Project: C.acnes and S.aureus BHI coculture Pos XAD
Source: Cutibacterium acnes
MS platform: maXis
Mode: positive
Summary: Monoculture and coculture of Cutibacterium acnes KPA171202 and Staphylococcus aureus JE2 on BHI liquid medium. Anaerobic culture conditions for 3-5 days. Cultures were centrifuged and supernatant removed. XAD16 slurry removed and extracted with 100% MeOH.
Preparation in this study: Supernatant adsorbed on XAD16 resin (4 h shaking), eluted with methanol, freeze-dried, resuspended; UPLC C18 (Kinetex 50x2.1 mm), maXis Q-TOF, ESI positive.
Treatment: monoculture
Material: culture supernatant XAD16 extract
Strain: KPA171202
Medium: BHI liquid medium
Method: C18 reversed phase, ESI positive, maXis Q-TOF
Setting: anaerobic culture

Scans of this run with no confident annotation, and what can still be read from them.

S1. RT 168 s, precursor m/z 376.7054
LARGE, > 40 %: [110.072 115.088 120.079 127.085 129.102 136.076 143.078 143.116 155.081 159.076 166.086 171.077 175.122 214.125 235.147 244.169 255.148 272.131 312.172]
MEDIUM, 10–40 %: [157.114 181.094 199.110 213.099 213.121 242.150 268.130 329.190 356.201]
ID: By mass alone: 159.076 C6H11N2O3+, 136.076 C8H10NO+, 129.102 C6H13N2O+. No formula scored well. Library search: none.

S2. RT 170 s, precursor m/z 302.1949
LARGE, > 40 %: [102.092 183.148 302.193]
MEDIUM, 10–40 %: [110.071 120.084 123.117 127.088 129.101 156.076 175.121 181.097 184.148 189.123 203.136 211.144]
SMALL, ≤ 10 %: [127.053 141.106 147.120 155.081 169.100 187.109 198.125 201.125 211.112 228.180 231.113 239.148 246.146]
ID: By mass alone: 123.117 C9H15+, 110.071 C5H8N3+, 102.092 C5H12NO+. No formula scored well. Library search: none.

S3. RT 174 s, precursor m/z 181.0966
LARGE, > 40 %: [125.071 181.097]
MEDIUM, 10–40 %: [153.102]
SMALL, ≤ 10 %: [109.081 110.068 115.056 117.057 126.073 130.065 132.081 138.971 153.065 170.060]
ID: Neutral losses: CO to 153.102. Fragment formulas: 153.102 C8H13N2O+, 153.065 C7H9N2O2+, 125.071 C6H9N2O+. Best ion formula, uncertain: C9H13N2O2+. (p = 0.80)

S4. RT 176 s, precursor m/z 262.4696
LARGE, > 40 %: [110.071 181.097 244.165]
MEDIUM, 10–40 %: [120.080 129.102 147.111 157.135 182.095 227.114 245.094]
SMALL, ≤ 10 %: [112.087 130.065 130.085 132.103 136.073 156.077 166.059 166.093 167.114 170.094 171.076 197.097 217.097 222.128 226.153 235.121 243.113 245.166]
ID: No formula scored well. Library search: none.

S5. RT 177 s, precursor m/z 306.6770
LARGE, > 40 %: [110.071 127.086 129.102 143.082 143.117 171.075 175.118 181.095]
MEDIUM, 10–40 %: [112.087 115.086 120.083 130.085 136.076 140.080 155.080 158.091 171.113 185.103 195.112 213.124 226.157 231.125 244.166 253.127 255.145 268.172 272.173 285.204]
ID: No formula scored well. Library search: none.

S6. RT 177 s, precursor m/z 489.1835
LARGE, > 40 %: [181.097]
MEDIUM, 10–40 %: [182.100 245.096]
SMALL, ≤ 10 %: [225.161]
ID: Best ion formula, uncertain: C20H33N4O6S2+. (p = 0.76).
Structure candidates for C10H16N2O3S [2M+H]+, most likely first: Cyclo(L-Pro-OMet), C[S+]([O-])CCC1NC(=O)C2CCCN2C1=O 0.30 | none of these 0.70

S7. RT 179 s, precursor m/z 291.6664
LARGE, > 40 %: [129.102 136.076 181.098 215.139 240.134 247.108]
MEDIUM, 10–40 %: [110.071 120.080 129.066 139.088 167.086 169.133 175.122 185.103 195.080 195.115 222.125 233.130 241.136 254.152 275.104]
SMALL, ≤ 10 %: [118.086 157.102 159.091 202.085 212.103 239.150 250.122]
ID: No formula scored well. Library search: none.

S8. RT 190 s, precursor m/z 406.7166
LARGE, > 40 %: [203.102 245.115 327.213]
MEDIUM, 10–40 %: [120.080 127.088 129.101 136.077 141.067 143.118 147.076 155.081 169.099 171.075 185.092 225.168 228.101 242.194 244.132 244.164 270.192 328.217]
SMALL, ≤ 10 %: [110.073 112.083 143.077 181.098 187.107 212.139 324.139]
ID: By mass alone: 147.076 C5H11N2O3+, 143.118 C7H15N2O+. No formula scored well. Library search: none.

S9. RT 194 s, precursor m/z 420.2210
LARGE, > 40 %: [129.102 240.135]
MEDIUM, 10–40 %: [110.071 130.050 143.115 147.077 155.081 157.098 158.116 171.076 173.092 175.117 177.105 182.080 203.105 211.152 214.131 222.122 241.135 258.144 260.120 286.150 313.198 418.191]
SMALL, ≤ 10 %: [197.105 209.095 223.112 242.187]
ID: By mass alone: 171.076 C7H11N2O3+, 130.050 C5H8NO3+. No formula scored well. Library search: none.

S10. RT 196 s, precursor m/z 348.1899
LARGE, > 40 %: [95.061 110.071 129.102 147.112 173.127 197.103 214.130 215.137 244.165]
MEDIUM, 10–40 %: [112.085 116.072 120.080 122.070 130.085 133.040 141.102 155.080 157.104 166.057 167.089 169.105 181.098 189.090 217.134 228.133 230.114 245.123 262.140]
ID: By mass alone: 147.112 C6H15N2O2+, 129.102 C6H13N2O+, 122.070 C6H8N3+, 120.080 C8H10N+. No formula scored well. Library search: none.

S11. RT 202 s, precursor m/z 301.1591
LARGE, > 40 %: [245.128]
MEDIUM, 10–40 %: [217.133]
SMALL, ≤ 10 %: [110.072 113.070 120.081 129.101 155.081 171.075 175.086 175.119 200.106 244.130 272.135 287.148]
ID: By mass alone: 120.081 C8H10N+, 113.070 C5H9N2O+. No formula scored well. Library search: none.

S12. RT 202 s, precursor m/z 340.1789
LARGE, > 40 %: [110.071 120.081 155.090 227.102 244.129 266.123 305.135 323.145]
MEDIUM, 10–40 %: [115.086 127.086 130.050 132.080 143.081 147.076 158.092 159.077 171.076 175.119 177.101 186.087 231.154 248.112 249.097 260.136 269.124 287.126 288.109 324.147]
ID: By mass alone: 143.081 C6H11N2O2+, 132.080 C9H10N+, 130.050 C5H8NO3+, 120.081 C8H10N+, 115.086 C5H11N2O+. No formula scored well. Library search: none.

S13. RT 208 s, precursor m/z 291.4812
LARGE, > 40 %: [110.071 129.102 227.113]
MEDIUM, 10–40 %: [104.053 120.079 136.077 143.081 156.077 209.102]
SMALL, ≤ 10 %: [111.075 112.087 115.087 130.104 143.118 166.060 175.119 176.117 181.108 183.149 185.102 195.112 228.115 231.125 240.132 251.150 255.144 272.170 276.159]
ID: No formula scored well. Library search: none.

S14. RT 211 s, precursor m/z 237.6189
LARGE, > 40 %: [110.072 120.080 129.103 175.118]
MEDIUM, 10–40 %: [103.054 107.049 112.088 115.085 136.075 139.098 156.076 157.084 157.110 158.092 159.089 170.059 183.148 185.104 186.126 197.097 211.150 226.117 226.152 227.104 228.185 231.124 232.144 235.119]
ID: No formula scored well. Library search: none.

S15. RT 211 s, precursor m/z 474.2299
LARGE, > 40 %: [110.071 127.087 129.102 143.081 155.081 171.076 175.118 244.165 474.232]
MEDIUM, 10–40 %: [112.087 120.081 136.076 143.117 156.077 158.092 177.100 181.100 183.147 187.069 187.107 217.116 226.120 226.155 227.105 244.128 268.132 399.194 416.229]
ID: By mass alone: 171.076 C7H11N2O3+, 143.081 C6H11N2O2+, 136.076 C8H10NO+, 127.087 C6H11N2O+, 120.081 C8H10N+. No formula scored well. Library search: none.

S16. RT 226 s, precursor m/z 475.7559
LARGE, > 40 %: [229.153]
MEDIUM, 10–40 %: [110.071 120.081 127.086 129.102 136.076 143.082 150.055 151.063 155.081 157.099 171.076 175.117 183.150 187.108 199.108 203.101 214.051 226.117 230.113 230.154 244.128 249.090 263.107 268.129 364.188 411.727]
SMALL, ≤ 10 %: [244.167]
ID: By mass alone: 120.081 C8H10N+. No formula scored well. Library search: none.

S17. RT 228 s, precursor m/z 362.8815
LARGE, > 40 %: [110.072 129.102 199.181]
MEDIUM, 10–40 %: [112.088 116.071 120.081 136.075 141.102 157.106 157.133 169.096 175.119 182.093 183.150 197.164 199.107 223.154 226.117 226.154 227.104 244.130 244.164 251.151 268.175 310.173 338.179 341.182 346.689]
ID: By mass alone: 120.081 C8H10N+, 116.071 C5H10NO2+. No formula scored well. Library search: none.

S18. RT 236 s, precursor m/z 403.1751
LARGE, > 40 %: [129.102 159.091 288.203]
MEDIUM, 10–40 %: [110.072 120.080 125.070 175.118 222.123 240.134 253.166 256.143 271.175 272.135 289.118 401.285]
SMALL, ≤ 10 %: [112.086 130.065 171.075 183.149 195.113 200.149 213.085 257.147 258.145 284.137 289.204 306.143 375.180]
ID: By mass alone: 159.091 C10H11N2+, 130.065 C9H8N+, 120.080 C8H10N+, 112.086 C5H10N3+. No formula scored well. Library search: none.

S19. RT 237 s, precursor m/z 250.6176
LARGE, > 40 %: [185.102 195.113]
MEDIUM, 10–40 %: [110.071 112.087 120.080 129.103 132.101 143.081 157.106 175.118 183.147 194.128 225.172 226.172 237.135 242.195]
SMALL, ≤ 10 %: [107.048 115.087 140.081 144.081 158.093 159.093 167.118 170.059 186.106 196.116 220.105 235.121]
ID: No formula scored well. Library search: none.
